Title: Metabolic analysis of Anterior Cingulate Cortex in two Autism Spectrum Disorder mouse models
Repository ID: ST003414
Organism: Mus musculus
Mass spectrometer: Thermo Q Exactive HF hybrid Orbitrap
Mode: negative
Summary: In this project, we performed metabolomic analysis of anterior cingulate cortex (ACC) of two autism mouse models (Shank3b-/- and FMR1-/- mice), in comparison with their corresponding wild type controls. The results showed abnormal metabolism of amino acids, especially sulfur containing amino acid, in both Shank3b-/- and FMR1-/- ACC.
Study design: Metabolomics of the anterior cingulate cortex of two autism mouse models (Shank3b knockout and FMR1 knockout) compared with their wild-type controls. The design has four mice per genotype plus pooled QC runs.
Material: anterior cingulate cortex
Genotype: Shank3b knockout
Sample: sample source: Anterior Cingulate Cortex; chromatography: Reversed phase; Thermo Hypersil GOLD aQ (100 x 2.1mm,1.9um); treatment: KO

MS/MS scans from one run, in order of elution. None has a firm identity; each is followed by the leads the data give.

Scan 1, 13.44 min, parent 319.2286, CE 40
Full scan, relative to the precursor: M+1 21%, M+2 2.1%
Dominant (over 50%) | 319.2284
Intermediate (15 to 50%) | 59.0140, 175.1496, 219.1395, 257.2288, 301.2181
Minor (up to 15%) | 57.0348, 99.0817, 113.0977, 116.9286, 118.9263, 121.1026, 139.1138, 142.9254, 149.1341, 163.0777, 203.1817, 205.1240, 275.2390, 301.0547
A weak lead: FA 20:4;O, C20H32O3, [M-H]-. Estimated probability 0.67.
Fragment ions: 319.2284 = C20H31O3- (precursor); 301.2181 = C20H29O2-; 275.2390 = C19H31O-; 257.2288 = C19H29-; 219.1395 = C14H19O2-; 205.1240 = C13H17O2-; 203.1817 = C15H23-; 175.1496 = C13H19-; 163.0777 = C10H11O2-; 149.1341 = C11H17-; 139.1138 = C9H15O-; 121.1026 = C9H13-; 113.0977 = C7H13O-; 99.0817 = C6H11O-; 59.0140 = C2H3O2-; 57.0348 = C3H5O-

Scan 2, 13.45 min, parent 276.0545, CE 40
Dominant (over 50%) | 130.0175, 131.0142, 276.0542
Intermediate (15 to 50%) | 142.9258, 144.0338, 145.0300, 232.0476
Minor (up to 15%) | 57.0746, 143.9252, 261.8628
Ranked ion formulas (unconfirmed): C13H11ClN3O2- (61% of fragment height).

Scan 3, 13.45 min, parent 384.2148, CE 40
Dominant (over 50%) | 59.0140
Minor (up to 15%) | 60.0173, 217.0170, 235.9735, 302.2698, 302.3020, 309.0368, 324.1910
Ranked ion formulas (unconfirmed): C18H30N3O6- (31% of fragment height). The spectrum may be mixed.

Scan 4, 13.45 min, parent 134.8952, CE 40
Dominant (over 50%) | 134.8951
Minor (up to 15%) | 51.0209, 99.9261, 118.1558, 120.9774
Likely inorganic or metal-containing ion. Estimated probability 0.65.

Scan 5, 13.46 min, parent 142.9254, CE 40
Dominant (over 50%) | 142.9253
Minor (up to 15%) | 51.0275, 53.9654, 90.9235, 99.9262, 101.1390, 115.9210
Ion formula probably C3BrN2-.

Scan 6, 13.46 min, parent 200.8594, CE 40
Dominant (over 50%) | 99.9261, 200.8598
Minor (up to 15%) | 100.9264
Likely inorganic or metal-containing ion. A better scan would help confirm this. Estimated probability 0.78.

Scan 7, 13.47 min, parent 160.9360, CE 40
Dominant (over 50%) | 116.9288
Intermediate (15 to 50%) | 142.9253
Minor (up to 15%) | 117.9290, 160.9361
Likely inorganic or metal-containing ion. Estimated probability 0.80.

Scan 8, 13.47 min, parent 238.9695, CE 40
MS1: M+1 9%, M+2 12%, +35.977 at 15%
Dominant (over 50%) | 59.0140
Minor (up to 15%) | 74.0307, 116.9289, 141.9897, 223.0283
Ranked ion formulas (unconfirmed): C6H7O6S2- (48% of fragment height).

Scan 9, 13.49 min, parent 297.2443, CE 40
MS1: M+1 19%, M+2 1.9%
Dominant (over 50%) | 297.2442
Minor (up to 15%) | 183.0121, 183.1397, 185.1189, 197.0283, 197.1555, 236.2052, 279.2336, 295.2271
Composition C18H33O3-; not identified further.

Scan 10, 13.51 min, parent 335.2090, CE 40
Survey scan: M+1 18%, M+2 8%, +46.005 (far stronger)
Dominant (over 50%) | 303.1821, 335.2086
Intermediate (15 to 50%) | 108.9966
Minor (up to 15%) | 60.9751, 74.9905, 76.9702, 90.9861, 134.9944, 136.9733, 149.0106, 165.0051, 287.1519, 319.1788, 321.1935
Losses from the precursor: CH4O to 303.1821. Ranked ion formulas (unconfirmed): C16H31O7- (54% of fragment height). Top candidate: [M-H]- of C16H32O7. Under C16H31O7-: peaks explained: 321.1935 C15H29O7-, 303.1821 C15H27O6-, 287.1519 C14H23O6-, 165.0051 C4H5O7-, 149.0106 C4H5O6-, 136.9733 C2HO7-, 134.9944 C3H3O6-.

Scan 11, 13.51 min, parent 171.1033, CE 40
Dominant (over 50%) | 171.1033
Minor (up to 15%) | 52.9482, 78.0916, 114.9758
Ion formula probably C9H15O3-. The spectrum may be mixed.

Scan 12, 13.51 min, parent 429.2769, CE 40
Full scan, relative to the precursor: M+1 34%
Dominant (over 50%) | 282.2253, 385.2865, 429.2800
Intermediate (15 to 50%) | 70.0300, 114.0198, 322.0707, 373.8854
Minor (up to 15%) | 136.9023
Losses from the precursor: CO2 to 385.2865.

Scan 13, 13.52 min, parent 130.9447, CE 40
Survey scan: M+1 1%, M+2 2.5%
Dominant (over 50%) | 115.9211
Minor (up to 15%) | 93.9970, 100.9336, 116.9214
Likely inorganic or metal-containing ion. Estimated probability 0.80.

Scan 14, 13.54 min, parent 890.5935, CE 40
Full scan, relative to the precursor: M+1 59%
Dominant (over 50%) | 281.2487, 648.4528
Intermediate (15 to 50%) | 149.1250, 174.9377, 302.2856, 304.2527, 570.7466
Ion formula probably C50H85NO10P-. Likely class: Glycerophospholipids. Estimated probability 0.72.
Fragment ions: 648.4528 = C38H65O6P-•; 302.2856 = C21H36N-; 281.2487 = C18H33O2-

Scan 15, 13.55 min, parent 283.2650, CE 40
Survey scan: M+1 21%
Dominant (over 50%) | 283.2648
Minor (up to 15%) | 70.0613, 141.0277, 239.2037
Composition C18H35O2-; not identified further. A better scan would help confirm this.

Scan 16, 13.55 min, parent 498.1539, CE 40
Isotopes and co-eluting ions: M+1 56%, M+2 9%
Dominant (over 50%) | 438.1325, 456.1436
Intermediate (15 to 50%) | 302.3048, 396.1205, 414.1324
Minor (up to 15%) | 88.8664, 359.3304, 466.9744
Losses from the precursor: C2H2O to 456.1436, C2H4O2 to 438.1325.

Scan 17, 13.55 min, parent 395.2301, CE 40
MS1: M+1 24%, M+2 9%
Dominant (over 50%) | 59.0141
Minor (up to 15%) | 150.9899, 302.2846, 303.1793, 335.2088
Ranked ion formulas (unconfirmed): C18H35O9- (48% of fragment height). Under C18H35O9-: fragment formulas: 335.2088 C16H31O7-, 59.0141 C2H3O2-.

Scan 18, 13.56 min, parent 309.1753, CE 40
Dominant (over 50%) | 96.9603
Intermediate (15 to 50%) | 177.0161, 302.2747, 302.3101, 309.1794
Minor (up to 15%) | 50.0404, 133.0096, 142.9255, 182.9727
Ion formula probably C14H29O5S-. This ion alone may not settle the call. The spectrum may be mixed.

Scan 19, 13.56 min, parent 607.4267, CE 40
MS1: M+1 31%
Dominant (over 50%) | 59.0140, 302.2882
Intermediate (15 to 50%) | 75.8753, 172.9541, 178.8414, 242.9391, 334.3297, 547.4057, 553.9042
Losses from the precursor: C2H4O2 to 547.4057.

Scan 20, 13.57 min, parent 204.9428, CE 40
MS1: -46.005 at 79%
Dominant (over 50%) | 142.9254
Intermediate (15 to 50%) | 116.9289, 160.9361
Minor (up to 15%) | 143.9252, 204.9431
Likely inorganic or metal-containing ion. Estimated probability 0.80.

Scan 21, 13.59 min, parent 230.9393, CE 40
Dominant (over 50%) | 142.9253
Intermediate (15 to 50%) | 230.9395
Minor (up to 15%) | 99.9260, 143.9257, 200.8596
Likely inorganic or metal-containing ion. Estimated probability 0.80.

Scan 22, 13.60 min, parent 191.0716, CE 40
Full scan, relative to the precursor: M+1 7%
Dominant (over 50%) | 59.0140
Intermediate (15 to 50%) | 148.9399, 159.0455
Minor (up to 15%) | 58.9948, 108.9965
Losses from the precursor: CH4O to 159.0455. Ranked ion formulas (unconfirmed): C11H11O3- (54% of fragment height). Top candidate: [M-H]- of C11H12O3. Under C11H11O3-: main product ions: 159.0455 C10H7O2-, 59.0140 C2H3O2-.
